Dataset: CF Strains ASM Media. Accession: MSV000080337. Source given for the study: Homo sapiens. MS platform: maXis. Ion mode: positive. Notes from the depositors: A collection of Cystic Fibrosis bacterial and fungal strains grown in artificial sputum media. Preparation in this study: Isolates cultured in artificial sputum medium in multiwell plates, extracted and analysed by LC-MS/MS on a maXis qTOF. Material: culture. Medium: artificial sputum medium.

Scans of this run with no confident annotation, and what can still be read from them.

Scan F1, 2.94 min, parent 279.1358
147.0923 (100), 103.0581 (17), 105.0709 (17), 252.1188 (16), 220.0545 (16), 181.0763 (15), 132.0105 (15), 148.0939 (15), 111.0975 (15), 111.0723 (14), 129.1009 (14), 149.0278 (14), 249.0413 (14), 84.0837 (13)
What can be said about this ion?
Best ion formula, uncertain: C14H19N2O4+. A better scan would help confirm this. Some main peaks are unassigned, so the spectrum may be mixed.

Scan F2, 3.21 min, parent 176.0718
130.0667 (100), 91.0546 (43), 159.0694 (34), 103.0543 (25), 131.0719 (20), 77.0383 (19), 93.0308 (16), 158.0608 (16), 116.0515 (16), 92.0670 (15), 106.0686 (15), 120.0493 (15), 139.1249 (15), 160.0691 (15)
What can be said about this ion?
Likely formula C10H9NO2 ([M+H]+, ion C10H10NO2+).

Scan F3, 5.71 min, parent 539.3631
270.1857 (100, C18H24NO+), 271.1857 (22), 272.1907 (11), 353.1986 (7, C25H25N2+), 481.1980 (7), 164.9261 (6), 381.2157 (6), 159.1209 (6), 354.9432 (5), 397.1899 (5, C26H25N2O2+), 400.1924 (5), 401.2071 (5), 270.2325 (5), 409.0612 (5)
Identity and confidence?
Best ion formula, uncertain: C36H47N2O2+. (p = 0.54)
